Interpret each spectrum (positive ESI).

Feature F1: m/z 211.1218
51.0220   149 [C4H3+]
63.0210   112
65.0379   110 [C5H5+]
77.0398   297 [C6H5+]
87.0065   103
89.0353   478
91.0519   117
102.0437   189
114.0429   81
115.0497   270
126.0506   77
127.0541   999 [C10H7+ (loss of C4H8N2)]
128.0497   657 [C9H6N+ (loss of C5H9N)]
129.0547   118
130.0670   97
140.0488   182 [C10H6N+ (loss of C4H9N)]
141.0554   95
154.0607   930
155.0666   202
179.0538   94
180.0557   93
181.0765   129 [C12H9N2+ (loss of C2H6)]
Call: Best ion formula, uncertain: C14H15N2+. This scan alone may not settle the call. tR 1.4 min.

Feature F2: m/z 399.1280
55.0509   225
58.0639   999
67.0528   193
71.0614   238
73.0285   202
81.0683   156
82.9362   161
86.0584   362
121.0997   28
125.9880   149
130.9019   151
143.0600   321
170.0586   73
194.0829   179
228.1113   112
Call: Low-mass fragments fit 86.0584 C4H8NO+, 73.0285 C3H5O2+, 71.0614 C3H7N2+, 58.0639 C3H8N+. Formula candidates: C19H19N4O6+, score 0.10. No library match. tR 1.5 min.

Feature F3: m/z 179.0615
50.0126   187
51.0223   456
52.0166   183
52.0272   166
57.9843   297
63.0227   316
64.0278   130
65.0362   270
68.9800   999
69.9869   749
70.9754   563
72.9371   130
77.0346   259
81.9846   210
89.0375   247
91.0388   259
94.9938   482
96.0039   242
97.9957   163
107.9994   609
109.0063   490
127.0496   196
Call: Best ion formula, uncertain: C9H11N2S+. This scan alone may not settle the call. Some main peaks are unassigned, so the spectrum may be mixed. tR 1.3 min.

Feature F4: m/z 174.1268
51.0227   999 [C4H3+]
52.0254   135
63.0213   174 [C5H3+]
65.0387   543 [C5H5+]
66.0374   111
75.0230   182
77.0360   771
78.0311   186
78.0421   156
79.0505   63
87.0215   64
89.0379   333 [C7H5+ (loss of C5H11N)]
90.0428   74
91.0529   148 [C7H7+ (loss of C5H9N)]
93.0618   70
102.0324   91 [C7H4N+ (loss of C5H12)]
115.0508   169
128.0466   226
128.0579   176
130.0687   61
141.0616   124
143.0728   146
Call: Composition C12H16N+; not identified further. This scan alone may not settle the call. tR 1.4 min.

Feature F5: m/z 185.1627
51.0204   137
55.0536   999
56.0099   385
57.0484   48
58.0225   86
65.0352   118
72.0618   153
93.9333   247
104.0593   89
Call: Best ion formula, uncertain: C10H21N2O+. This scan alone may not settle the call. Some main peaks are unassigned, so the spectrum may be mixed. tR 1.2 min.

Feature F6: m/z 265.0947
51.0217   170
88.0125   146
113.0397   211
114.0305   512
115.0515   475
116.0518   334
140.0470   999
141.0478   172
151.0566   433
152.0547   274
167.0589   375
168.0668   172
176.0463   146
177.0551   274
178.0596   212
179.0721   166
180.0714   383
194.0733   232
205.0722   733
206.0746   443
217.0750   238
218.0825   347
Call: Best ion formula, uncertain: C16H13N2O2+. This scan alone may not settle the call. Some main peaks are unassigned, so the spectrum may be mixed. tR 1.3 min.

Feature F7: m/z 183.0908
50.0122   226
51.0240   199 [C4H3+]
52.0178   299 [C3H2N+]
52.0272   196
54.0323   155 [C3H4N+]
55.0555   403 [C4H7+]
56.0381   168
62.0142   148
63.0224   999 [C5H3+]
64.0292   200
65.0387   295 [C5H5+]
71.0597   351
72.0428   167
74.0139   155
88.0296   351
89.0375   681 [C7H5+ (loss of C5H6N2)]
90.0291   220
113.0362   390
114.0465   147
115.0535   343 [C9H7+ (loss of C3H4N2)]
140.0445   208
154.0703   151
Call: Best ion formula, uncertain: C12H11N2+. tR 1.2 min.

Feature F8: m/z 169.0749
51.0216   261 [C4H3+]
52.0271   79
56.0370   70
62.0149   216
63.0223   999 [C5H3+]
64.0247   111
65.0377   421 [C5H5+]
67.0394   71
76.0267   144
77.0346   74
87.0196   257
88.0307   95
89.0364   920
90.0472   179
101.0347   129
113.0366   410 [C9H5+ (loss of C2H4N2)]
114.0317   90
114.0456   166
115.0534   257 [C9H7+ (loss of C2H2N2)]
116.0536   93
139.0367   75
141.0546   71
Call: [M+H]+ of C11H8N2; best candidate, uncertain: Norharman, c1ccc2c(c1)[nH]c1cnccc12. tR 1.1 min.
Possible structures for C11H8N2 [M+H]+ (probability): Norharman, c1ccc2c(c1)[nH]c1cnccc12 (0.52); C1=Cc2c[nH]c3cccc(c23)C=N1 (0.04); none of these (0.44)

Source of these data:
Source: Antarctic bacteria
Acquired on: Agilent QTOF
Sample: medium: ISP4
Data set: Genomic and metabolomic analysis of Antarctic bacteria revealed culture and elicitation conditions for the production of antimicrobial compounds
Tags: Metabolome, Antarctic, Bacteria
